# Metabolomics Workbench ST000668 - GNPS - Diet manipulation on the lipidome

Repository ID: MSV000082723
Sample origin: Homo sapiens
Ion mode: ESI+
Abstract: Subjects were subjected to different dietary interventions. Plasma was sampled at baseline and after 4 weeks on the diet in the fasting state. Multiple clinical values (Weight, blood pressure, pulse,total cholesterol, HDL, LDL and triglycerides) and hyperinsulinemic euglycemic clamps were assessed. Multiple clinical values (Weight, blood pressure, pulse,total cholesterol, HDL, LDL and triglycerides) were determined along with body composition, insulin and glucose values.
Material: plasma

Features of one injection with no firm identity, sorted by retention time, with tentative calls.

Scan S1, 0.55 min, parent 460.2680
(460.269 100) "C26H38NO6+ precursor";(415.211 99) "C24H31O6+ loss of C2H7N";(119.085 58) "C9H11+";(135.080 18) "C9H11O+";(281.138 11) "C15H21O5+";(432.236 6) "C24H34NO6+ loss of C2H4";(445.233 5)
Interpretation: Best ion formula, uncertain: C26H38NO6+. (p = 0.59)

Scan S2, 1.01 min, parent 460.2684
(460.267 100) "C26H38NO6+ precursor";(119.085 97) "C9H11+";(415.210 69) "C24H31O6+ loss of C2H7N";(135.080 34) "C9H11O+";(444.250 23) "C26H36O6+•";(251.127 20) "C14H19O4+";(450.151 16);(301.217 14) "C20H29O2+";(394.089 13);(343.131 10);(433.175 10);(281.137 9) "C15H21O5+";(133.064 9) "C9H9O+";(399.194 9);(425.228 7);(450.212 5);(385.202 5) "C23H29O5+ loss of C3H9NO";(338.024 5);(309.166 4);(337.022 3);(393.081 3);(235.138 3);(349.100 3);(450.239 3);(159.116 3);(117.069 3);(450.311 3);(295.115 3);(187.110 3);(343.221 2);(169.101 2);(249.110 2);(275.163 2);(315.226 2);(147.064 2);(402.225 2)
Interpretation: Best ion formula, uncertain: C26H38NO6+. (p = 0.57)

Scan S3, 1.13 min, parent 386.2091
(149.022 100) "C8H5O3+";(274.273 50);(313.119 22) "C17H17N2O4+ loss of C4H11N";(215.142 10) "C15H19O+";(369.180 8) "C21H25N2O4+ loss of NH3";(279.158 8) "C16H23O4+";(386.207 7) "C21H28N3O4+ precursor";(279.093 6);(209.078 5);(205.085 5) "C12H13O3+";(159.080 4) "C11H11O+";(191.071 4);(219.055 3);(57.072 3);(195.014 3);(121.029 3);(219.134 3);(201.125 3);(173.132 3);(223.095 3);(167.033 3)
Interpretation: Best ion formula, uncertain: C21H28N3O4+. (p = 0.73)

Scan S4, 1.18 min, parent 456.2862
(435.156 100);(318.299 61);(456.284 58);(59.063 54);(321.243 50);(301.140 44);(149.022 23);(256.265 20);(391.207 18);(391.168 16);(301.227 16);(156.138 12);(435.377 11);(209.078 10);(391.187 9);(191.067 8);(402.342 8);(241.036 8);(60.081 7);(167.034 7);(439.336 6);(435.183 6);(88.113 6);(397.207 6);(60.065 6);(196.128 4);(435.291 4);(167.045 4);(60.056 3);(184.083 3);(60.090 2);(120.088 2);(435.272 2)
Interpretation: By mass alone: 88.113 C5H14N+, 60.081 C3H10N+.

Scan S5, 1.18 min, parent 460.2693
(119.085 100) "C9H11+";(133.064 71) "C9H9O+";(460.268 71) "C26H38NO6+ precursor";(415.210 47) "C24H31O6+ loss of C2H7N";(435.158 46);(249.111 35) "C14H17O4+";(135.080 29) "C9H11O+";(301.141 22) "C18H21O4+";(318.299 18);(456.279 17);(455.248 15);(231.100 14) "C14H15O3+";(419.186 13);(425.229 11) "C26H33O5+ loss of H2O + NH3";(309.169 11) "C17H25O5+";(159.116 10) "C12H15+";(187.111 10) "C13H15O+";(321.238 8);(391.162 8);(233.116 8) "C14H17O3+";(291.160 7) "C17H23O4+";(281.138 7) "C15H21O5+";(256.262 7);(456.244 6);(455.316 5);(156.138 5) "C9H18NO+";(275.165 5) "C17H23O3+";(167.032 5);(149.023 5) "C8H5O3+";(141.090 5) "C8H13O2+";(129.055 5) "C6H9O3+";(295.114 5);(117.067 4);(455.161 4);(193.120 4);(209.079 4)
Interpretation: Likely formula C26H34O6 ([M+NH4]+, ion C26H38NO6+). This scan alone may not settle the call. (p = 0.83)

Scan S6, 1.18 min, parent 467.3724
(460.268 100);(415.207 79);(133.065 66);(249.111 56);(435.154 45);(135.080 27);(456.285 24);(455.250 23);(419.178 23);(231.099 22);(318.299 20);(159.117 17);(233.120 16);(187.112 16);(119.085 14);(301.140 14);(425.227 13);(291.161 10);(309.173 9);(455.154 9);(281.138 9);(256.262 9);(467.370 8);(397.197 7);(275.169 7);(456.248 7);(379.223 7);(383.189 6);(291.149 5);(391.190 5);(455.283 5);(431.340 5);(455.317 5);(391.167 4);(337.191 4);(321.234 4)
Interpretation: By mass alone: 159.117 C12H15+, 119.085 C9H11+.

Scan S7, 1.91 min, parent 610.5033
(570.454 100);(575.465 86) "C36H63O5+ loss of H2O + NH3";(593.476 63) "C36H65O6+ loss of NH3";(557.454 50) "C36H61O4+ loss of 2 H2O + NH3";(522.352 39);(279.231 21) "C18H31O2+";(610.501 19) "C36H68NO6+ precursor";(371.225 17);(593.390 10);(435.344 8) "C27H47O4+";(558.455 8);(539.447 7) "C36H59O3+ loss of H9NO3";(544.333 7);(389.336 7);(580.357 6);(403.356 6) "C27H47O2+";(553.429 5);(475.379 5);(184.072 4);(277.218 4);(391.353 4);(461.363 4);(580.405 4);(560.308 3);(504.342 3);(521.438 3);(421.334 3);(523.357 3);(463.340 3);(295.223 2);(399.323 2);(445.370 2);(121.101 2);(315.249 2);(293.245 2);(137.130 2)
Interpretation: Composition C36H68NO6+; not identified further. (p = 0.91)

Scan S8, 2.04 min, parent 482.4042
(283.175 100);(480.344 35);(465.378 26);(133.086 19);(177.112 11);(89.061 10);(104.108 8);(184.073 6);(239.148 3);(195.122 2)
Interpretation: Mass differences fit NH3 to 465.378. By mass alone: 104.108 C5H14NO+.

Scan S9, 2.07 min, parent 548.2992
(531.275 100) "C33H39O6+ loss of NH3";(119.086 33) "C9H11+";(532.339 27);(548.305 19) "C33H42NO6+ precursor";(473.264 16);(397.202 9) "C24H29O5+";(510.355 9);(263.128 9) "C15H19O4+";(133.065 7) "C9H9O+";(411.181 5) "C24H27O6+";(307.118 3);(184.073 3)
Interpretation: Likely formula C33H38O6 ([M+NH4]+, ion C33H42NO6+). (p = 0.87)

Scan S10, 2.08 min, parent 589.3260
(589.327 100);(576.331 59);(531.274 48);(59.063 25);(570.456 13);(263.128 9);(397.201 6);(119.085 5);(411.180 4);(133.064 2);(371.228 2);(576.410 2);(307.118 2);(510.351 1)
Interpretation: Best ion formula, uncertain: C35H45N2O6+. This ion alone may not settle the call.

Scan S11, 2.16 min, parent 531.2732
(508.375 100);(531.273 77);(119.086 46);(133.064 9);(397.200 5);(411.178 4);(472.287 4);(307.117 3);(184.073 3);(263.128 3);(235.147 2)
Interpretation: Best ion formula, uncertain: C33H39O6+. This ion alone may not settle the call.

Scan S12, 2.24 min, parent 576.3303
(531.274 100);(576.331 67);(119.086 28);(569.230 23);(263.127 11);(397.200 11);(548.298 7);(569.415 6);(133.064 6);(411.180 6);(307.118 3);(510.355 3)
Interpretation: Mass differences fit C2H7N to 531.274. By mass alone: 119.086 C9H11+. Candidate ion formulas, none certain: C35H46NO6+ (score 0.44, explains 70%).

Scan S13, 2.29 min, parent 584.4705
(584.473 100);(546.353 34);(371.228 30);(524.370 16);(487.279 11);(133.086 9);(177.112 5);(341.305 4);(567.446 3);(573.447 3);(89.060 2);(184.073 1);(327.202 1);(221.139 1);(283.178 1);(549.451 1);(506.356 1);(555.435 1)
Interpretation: Composition C30H66NO9+; not identified further.

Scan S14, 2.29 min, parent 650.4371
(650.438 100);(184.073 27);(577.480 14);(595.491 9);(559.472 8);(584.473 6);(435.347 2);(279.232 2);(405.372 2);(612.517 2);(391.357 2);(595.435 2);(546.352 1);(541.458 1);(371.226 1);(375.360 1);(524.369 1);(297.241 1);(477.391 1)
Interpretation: Composition C33H65NO9P+; not identified further.

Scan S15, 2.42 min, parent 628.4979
(628.499 100) "C32H70NO10+ precursor";(496.419 52);(415.253 23) "C18H39O10+";(283.174 22) "C12H27O7+";(496.339 10);(133.085 9) "C6H13O3+";(479.392 8) "C26H55O7+";(177.111 6) "C8H17O4+";(546.352 4);(611.474 4) "C32H67O10+ loss of NH3";(184.072 2);(487.280 2);(465.234 2);(221.137 1);(89.060 1)
Interpretation: Best ion formula, uncertain: C32H70NO10+. (p = 0.77)
